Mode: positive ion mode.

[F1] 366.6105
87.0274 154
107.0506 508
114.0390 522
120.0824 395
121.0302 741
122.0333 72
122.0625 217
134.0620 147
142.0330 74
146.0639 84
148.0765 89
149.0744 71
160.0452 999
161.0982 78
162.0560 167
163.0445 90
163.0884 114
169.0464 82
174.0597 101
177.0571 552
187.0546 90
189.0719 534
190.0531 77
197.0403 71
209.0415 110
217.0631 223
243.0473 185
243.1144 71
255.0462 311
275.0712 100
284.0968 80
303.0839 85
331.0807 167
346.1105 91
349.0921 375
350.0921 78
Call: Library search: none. Formula: undetermined. Fragments with one fitting formula: 107.0506 C7H7O+. Retention 3.6 min.

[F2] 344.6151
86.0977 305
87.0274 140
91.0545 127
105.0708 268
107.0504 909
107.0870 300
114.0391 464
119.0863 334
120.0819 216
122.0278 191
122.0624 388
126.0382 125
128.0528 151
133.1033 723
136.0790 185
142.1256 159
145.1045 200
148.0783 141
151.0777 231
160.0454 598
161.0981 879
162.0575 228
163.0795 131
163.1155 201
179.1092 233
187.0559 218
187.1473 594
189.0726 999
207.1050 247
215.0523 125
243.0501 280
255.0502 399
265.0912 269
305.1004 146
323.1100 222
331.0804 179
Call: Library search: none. Formula: undetermined. Fragments with one fitting formula: 120.0819 C8H10N+, 119.0863 C9H11+, 107.0870 C8H11+, 107.0504 C7H7O+, 105.0708 C8H9+, 91.0545 C7H7+, 86.0977 C5H12N+. Retention 3.6 min.

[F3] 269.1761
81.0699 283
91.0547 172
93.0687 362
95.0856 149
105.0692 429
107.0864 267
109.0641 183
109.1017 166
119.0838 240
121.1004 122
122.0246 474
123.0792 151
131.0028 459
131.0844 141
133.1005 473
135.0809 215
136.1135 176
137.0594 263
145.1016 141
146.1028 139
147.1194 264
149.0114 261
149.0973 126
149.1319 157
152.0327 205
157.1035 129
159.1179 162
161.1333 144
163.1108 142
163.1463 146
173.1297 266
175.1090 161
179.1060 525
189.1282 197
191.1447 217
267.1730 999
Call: Composition C15H25O4+; not identified further. Estimated probability 1.00. Retention 3.1 min.
Chance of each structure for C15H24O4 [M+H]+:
Deoxydihydro-artemisinin, CC1CCC2C(C)C(O)OC3OC4(C)CCC1C32O4, p=6%
CC1CCC2C(C)COC3OC4(C)CCC1C32OO4, p=4%
none of these, p=90%
Assigned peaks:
m/z 191.1447 C13H19O+ loss of C2H6O3
m/z 189.1282 C13H17O+ loss of C2H8O3
m/z 179.1060 C11H15O2+ loss of C4H10O2
m/z 163.1108 C11H15O+
m/z 161.1333 C12H17+
m/z 159.1179 C12H15+
m/z 149.1319 C11H17+
m/z 149.0973 C10H13O+
m/z 145.1016 C11H13+
m/z 137.0594 C8H9O2+
m/z 135.0809 C9H11O+
m/z 133.1005 C10H13+
m/z 131.0844 C10H11+
m/z 121.1004 C9H13+
m/z 109.1017 C8H13+
m/z 109.0641 C7H9O+
m/z 107.0864 C8H11+
m/z 105.0692 C8H9+
m/z 95.0856 C7H11+
m/z 93.0687 C7H9+
m/z 91.0547 C7H7+
m/z 81.0699 C6H9+

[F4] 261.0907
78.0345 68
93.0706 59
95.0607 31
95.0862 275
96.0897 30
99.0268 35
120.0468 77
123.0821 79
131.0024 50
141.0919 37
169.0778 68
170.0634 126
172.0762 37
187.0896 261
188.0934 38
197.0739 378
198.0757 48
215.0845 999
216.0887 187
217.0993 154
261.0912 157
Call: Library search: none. Tentative formulas, best first: C10H17N2O4S+, score 0.90. Top candidate: [M+H]+ of C10H16N2O4S. Under C10H17N2O4S+: fragment formulas: 217.0993 C9H17N2O2S+, 215.0845 C9H15N2O2S+, 197.0739 C9H13N2OS+, 187.0896 C8H15N2OS+, 170.0634 C8H12NOS+, 120.0468 C4H10NOS+, 95.0862 C7H11+, 93.0706 C7H9+, 78.0345 C5H4N+. Losses from the precursor: CO2 to 217.0993, CH2O2 to 215.0845, CH2O2 + H2O to 197.0739, C2H2O3 to 187.0896. Retention 3.5 min.

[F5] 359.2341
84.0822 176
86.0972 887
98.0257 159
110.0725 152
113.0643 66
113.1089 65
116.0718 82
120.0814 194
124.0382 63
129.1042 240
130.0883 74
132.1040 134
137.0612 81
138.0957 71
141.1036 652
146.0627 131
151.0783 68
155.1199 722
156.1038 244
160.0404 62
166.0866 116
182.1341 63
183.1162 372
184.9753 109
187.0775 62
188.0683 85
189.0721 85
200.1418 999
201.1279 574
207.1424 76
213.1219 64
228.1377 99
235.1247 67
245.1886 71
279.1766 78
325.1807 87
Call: Tentatively Asn-Ile-Leu, CCC(C)C(NC(=O)C(N)CC(N)=O)C(=O)NC(CC(C)C)C(=O)O or a related isomer (C16H30N4O5, [M+H]+). Class: Polypeptides. Estimated probability 0.52. Retention 3.5 min.
Assigned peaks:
m/z 228.1377 C15H18NO+
m/z 213.1219 C10H17N2O3+
m/z 201.1279 C14H17O+
m/z 183.1162 C14H15+
m/z 166.0866 C9H12NO2+
m/z 160.0404 C9H6NO2+
m/z 141.1036 C7H13N2O+
m/z 120.0814 C8H10N+
m/z 116.0718 C5H10NO2+
m/z 86.0972 C5H12N+
m/z 84.0822 C5H10N+

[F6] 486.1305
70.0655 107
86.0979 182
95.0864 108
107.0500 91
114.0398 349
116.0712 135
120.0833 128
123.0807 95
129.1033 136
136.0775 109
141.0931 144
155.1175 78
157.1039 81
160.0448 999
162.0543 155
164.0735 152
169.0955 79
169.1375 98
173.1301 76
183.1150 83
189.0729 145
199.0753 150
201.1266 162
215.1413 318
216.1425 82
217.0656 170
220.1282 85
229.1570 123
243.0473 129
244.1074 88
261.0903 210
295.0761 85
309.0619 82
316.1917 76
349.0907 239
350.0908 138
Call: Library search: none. Formula: undetermined. Fragments with one fitting formula: 129.1033 C6H13N2O+, 116.0712 C5H10NO2+, 107.0500 C7H7O+, 95.0864 C7H11+, 86.0979 C5H12N+, 70.0655 C4H8N+. Retention 3.5 min.

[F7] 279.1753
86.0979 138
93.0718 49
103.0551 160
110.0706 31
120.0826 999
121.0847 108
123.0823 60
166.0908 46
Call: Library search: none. Formula: undetermined. Fragments with one fitting formula: 103.0551 C8H7+, 86.0979 C5H12N+. Retention 3.6 min.

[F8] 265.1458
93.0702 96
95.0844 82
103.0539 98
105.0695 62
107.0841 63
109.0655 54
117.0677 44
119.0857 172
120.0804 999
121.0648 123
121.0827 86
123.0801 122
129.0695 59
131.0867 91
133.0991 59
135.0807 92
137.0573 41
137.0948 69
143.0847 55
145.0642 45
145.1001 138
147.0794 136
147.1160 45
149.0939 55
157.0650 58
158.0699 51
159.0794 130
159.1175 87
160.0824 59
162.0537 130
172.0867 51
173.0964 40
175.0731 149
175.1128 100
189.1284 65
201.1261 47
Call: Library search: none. Tentative formulas, best first: C16H17N4+, score 0.53. Top candidate: [M+H]+ of C16H16N4. Under C16H17N4+: fragments: 172.0867 C10H10N3+, 159.1175 C12H15+, 145.1001 C11H13+, 143.0847 C11H11+, 131.0867 C10H11+, 129.0695 C10H9+, 120.0804 C8H10N+, 119.0857 C9H11+, 105.0695 C8H9+, 103.0539 C8H7+, 95.0844 C7H11+, 93.0702 C7H9+. Retention 1.7 min.

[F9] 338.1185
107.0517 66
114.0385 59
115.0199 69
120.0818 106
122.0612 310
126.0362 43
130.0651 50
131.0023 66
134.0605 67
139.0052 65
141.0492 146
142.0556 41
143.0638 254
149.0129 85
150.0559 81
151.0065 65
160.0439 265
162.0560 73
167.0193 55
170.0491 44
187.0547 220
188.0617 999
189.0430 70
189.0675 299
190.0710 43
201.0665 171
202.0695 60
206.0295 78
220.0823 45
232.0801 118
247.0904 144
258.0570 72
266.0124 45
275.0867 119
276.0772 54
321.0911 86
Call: Ion C15H20N3O4S+, likely [M+H]+ of C15H19N3O4S; structure open. Estimated probability 0.84. Retention 3.1 min.
Assigned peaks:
m/z 321.0911 C15H17N2O4S+ loss of NH3
m/z 275.0867 C14H15N2O2S+ loss of CH5NO2
m/z 258.0570 C14H12NO2S+ loss of CH8N2O2
m/z 247.0904 C13H15N2OS+ loss of C2H5NO3
m/z 232.0801 C13H14NOS+
m/z 201.0665 C11H9N2O2+
m/z 187.0547 C7H11N2O2S+
m/z 170.0491 C4H12NO4S+
m/z 162.0560 C9H8NO2+
m/z 160.0439 C6H10NO2S+
m/z 151.0065 C4H7O4S+
m/z 150.0559 C8H8NO2+
m/z 143.0638 C6H11N2S+
m/z 141.0492 C6H9N2S+
m/z 139.0052 C3H7O4S+
m/z 134.0605 C8H8NO+
m/z 130.0651 C9H8N+
m/z 126.0362 C6H8NS+
m/z 122.0612 C7H8NO+
m/z 120.0818 C8H10N+
m/z 114.0385 C5H8NS+
m/z 107.0517 C4H11OS+

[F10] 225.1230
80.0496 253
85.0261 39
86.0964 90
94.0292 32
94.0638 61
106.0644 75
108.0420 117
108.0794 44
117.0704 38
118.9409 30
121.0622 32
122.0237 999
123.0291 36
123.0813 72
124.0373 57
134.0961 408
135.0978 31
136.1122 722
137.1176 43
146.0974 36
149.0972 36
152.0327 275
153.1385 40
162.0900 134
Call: Ion C11H17N2O3+, likely [M+H]+ of C11H16N2O3; structure open. Estimated probability 0.80. Retention 2.5 min.
Chance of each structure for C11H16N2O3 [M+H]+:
NCCCCCn1c(C=O)ccc1C(=O)O (in silico), p=17%
none of these, p=83%
Assigned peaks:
m/z 153.1385 C9H17N2+ loss of C2O3
m/z 136.1122 C9H14N+ loss of C2H3NO3
m/z 134.0961 C9H12N+ loss of C2H5NO3
m/z 122.0237 C6H4NO2+
m/z 106.0644 C7H8N+
m/z 86.0964 C5H12N+
m/z 80.0496 C5H6N+

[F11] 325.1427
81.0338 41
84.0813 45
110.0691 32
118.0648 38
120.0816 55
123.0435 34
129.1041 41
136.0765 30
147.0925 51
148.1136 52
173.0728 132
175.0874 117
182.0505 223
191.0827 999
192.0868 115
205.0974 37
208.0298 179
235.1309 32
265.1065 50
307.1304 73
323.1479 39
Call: Likely Quinoxalinedione + 2Methyl +, Cc1cc2[nH]c(=O)c(=O)n(CC(O)C(O)C(O)CO)c2cc1C (C15H20N2O6, [M+H]+). Class: Diazanaphthalenes. Estimated probability 0.73. Retention 3.3 min.
Chance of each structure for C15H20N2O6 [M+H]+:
Quinoxalinedione + 2Methyl +, Cc1cc2[nH]c(=O)c(=O)n(CC(O)C(O)C(O)CO)c2cc1C, p=73%
Cc1cc2[nH]c(=O)c(=O)[nH]c2c(CC(O)C(O)C(O)CO)c1C, p=5%
none of these, p=22%
Assigned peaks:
m/z 307.1304 C15H19N2O5+ loss of H2O
m/z 265.1065 C14H17O5+ loss of CH4N2O
m/z 191.0827 C10H11N2O2+
m/z 175.0874 C10H11N2O+
m/z 147.0925 C9H11N2+
m/z 120.0816 C8H10N+
m/z 84.0813 C5H10N+
m/z 81.0338 C5H5O+

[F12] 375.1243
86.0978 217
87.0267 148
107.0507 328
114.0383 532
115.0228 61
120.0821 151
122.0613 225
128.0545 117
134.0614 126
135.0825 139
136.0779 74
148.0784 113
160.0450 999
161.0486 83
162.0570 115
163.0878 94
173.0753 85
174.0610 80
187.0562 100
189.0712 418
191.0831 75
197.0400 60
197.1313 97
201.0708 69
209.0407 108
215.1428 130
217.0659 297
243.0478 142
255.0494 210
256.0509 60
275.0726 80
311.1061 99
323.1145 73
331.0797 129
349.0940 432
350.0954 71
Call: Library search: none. Formula: undetermined. Fragments with one fitting formula: 122.0613 C7H8NO+, 120.0821 C8H10N+, 86.0978 C5H12N+. Retention 3.7 min.

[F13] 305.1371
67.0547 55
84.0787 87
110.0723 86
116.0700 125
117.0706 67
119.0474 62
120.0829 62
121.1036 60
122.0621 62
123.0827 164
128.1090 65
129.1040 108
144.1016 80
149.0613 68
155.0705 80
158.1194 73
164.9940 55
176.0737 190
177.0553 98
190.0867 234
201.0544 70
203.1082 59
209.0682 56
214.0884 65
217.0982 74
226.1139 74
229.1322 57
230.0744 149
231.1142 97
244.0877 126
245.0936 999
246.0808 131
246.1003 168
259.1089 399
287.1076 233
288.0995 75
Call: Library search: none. Formula: undetermined. Losses from the precursor: C6H8O6 to 129.1040. Fragments with one fitting formula: 117.0706 C9H9+, 116.0700 C5H10NO2+, 67.0547 C5H7+. Retention 3.3 min.

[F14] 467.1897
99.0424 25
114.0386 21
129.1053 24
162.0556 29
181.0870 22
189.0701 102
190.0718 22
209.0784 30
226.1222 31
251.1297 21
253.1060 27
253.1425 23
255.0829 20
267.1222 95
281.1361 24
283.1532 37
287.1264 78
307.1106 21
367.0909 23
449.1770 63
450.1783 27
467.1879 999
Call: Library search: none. Formula: undetermined. Losses from the precursor: H2O to 449.1770, C6H12O6 to 287.1264. Retention 1.6 min.

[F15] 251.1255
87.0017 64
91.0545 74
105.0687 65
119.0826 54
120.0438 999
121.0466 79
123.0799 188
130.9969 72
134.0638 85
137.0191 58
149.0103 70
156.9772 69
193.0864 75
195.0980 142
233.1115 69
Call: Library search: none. Formula: undetermined. Retention 2.1 min.

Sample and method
Organism or sample type: Homo sapiens
Mass spectrometer: maXis
Preparation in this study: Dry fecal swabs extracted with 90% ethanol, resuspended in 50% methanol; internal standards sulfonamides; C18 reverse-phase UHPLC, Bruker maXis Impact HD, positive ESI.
Material: feces (swab extract)
Extract: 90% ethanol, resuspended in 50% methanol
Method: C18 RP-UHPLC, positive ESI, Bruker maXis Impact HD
Study: feeding study
